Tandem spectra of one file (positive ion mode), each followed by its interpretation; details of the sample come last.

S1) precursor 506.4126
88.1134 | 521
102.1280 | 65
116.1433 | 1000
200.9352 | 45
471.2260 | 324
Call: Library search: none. No confident formula. Fragments with one fitting formula: 116.1433 C7H18N+, 102.1280 C6H16N+. RT 584 s.

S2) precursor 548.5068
107.0500 | 188 C7H7O+
149.0592 | 427 C9H9O2+
163.1123 | 68 C11H15O+
167.0704 | 226 C9H11O3+
219.1712 | 38
419.3509 | 833 C27H47O3+ (C8H19N lost)
465.2586 | 30
475.4153 | 1000 C31H55O3+ (C4H11N lost)
531.4764 | 142 C35H63O3+ (NH3 lost)
548.5036 | 857 C35H66NO3+ precursor
Call: Likely Irganox 1076, CCCCCCCCCCCCCCCCCCOC(=O)CCc1cc(C(C)(C)C)c(O)c(C(C)(C)C)c1 or a close isomer (C35H62O3, [M+NH4]+). Likely class: Fatty Acyls. Confidence 0.90. RT 737 s.
Chance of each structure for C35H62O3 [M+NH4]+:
- Irganox 1076, CCCCCCCCCCCCCCCCCCOC(=O)CCc1cc(C(C)(C)C)c(O)c(C(C)(C)C)c1 (41%)
- not listed (59%)

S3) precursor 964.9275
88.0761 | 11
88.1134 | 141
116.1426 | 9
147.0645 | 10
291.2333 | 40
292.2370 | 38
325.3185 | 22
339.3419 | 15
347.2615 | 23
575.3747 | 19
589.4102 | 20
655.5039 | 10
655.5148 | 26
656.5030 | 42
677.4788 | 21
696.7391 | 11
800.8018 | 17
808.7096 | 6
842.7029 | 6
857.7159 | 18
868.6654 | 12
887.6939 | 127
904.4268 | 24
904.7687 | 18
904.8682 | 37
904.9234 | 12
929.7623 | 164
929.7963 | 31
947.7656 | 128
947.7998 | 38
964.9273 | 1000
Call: Best ion formula, uncertain: C61H122NO6+. RT 666 s.

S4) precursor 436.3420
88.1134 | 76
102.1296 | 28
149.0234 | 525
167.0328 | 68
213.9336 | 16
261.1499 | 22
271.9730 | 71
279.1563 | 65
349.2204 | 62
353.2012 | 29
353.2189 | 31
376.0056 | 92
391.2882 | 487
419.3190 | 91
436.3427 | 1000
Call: The ion is C26H46NO4+. A better scan would help confirm this. RT 678 s.

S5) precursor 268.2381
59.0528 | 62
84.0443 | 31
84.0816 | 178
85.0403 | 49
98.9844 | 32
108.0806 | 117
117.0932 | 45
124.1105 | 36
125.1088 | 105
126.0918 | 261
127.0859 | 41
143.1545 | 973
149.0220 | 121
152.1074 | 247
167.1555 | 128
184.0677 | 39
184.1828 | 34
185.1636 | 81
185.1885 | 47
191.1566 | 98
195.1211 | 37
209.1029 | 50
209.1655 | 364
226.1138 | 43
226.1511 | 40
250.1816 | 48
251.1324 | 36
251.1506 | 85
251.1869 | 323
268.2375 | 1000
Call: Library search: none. No confident formula. Neutral losses: C3H9N to 209.1655. Fragments with one fitting formula: 167.1555 C10H19N2+, 143.1545 C8H19N2+, 108.0806 C7H10N+, 85.0403 C3H5N2O+, 84.0816 C5H10N+. Commonly read as 84.0816 (lysine or pipecolate immonium), though other structures fit. RT 495 s.

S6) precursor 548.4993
88.1134 | 32
107.0498 | 191 C7H7O+
149.0599 | 423 C9H9O2+
163.1091 | 56
167.0706 | 210 C9H11O3+
219.1749 | 31
419.3526 | 845 C27H47O3+ (C8H19N lost)
475.4143 | 1000 C31H55O3+ (C4H11N lost)
489.2536 | 38
531.4797 | 147 C35H63O3+ (NH3 lost)
548.5029 | 944 C35H66NO3+ precursor
Call: Likely Irganox 1076, CCCCCCCCCCCCCCCCCCOC(=O)CCc1cc(C(C)(C)C)c(O)c(C(C)(C)C)c1 or a close isomer (C35H62O3, [M+NH4]+). Likely class: Fatty Acyls. Confidence 0.87. RT 694 s.
Chance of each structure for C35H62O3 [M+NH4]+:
- Irganox 1076, CCCCCCCCCCCCCCCCCCOC(=O)CCc1cc(C(C)(C)C)c(O)c(C(C)(C)C)c1 (45%)
- octadecyl 3-(2,3-ditert-butyl-4-hydroxyphenyl)propanoate, CCCCCCCCCCCCCCCCCCOC(=O)CCc1ccc(O)c(C(C)(C)C)c1C(C)(C)C (3%)
- not listed (52%)

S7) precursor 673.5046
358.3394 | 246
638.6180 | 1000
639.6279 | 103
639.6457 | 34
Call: Reads as inorganic or metal-containing ion. A better scan would help confirm this. Confidence 0.75. RT 553 s.

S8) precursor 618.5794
88.0752 | 345 C4H10NO+
88.1120 | 1000 C5H14N+
577.3210 | 166
601.3975 | 85
Call: Likely the lipid Cer 38:0;O2 (C38H77NO3, [M+Na]+). This ion alone may not settle the call. Confidence 0.71. RT 490 s.

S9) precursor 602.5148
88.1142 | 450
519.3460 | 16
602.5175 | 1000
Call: Best ion formula, uncertain: C38H68NO4+. RT 647 s.

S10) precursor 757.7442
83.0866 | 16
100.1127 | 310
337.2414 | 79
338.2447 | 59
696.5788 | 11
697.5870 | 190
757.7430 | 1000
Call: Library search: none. No confident formula. Fragments with one fitting formula: 100.1127 C6H14N+, 83.0866 C6H11+. RT 552 s.

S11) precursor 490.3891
83.0859 | 40 C6H11+
88.1134 | 46
100.1127 | 611 C6H14N+
149.0242 | 37 C8H5O3+
391.2849 | 27 C24H39O4+ (C6H13N lost)
490.3894 | 1000 C30H52NO4+ precursor
Call: Ion C30H52NO4+, likely [M+H]+ of C30H51NO4; structure open. Confidence 0.87. RT 734 s.

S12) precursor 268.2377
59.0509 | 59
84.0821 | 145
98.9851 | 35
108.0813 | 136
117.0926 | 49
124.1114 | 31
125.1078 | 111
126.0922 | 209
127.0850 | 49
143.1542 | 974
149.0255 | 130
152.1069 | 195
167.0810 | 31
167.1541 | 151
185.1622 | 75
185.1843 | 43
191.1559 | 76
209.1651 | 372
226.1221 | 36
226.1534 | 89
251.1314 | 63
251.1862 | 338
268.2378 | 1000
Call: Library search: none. No confident formula. Neutral losses: C3H9N to 209.1651. Fragments with one fitting formula: 167.1541 C10H19N2+, 143.1542 C8H19N2+, 126.0922 C7H12NO+, 125.1078 C7H13N2+, 108.0813 C7H10N+. RT 763 s.

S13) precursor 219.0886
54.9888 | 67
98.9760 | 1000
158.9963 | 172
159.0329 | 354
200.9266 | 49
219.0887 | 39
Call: Reads as metal adduct ion. Confidence 0.71. RT 655 s.

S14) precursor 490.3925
83.0872 | 39
88.1126 | 46 C5H14N+
100.1131 | 587 C6H14N+
149.0224 | 25 C8H5O3+
391.2832 | 40 C24H39O4+ (C6H13N lost)
490.3889 | 1000 C30H52NO4+ precursor
Call: Ion C30H52NO4+, likely [M+H]+ of C30H51NO4; structure open. Confidence 0.87. RT 698 s.

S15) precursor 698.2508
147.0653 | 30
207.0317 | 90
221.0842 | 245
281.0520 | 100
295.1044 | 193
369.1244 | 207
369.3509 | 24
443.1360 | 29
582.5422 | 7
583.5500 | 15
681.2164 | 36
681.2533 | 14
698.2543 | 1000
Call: Reads as siloxane background ion. Confidence 0.95. RT 517 s.

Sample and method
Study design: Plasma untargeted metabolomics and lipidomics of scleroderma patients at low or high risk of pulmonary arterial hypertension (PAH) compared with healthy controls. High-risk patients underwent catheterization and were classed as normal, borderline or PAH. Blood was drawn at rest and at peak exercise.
Material: lipid standards
Method: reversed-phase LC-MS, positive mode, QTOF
Run type: standard
Title: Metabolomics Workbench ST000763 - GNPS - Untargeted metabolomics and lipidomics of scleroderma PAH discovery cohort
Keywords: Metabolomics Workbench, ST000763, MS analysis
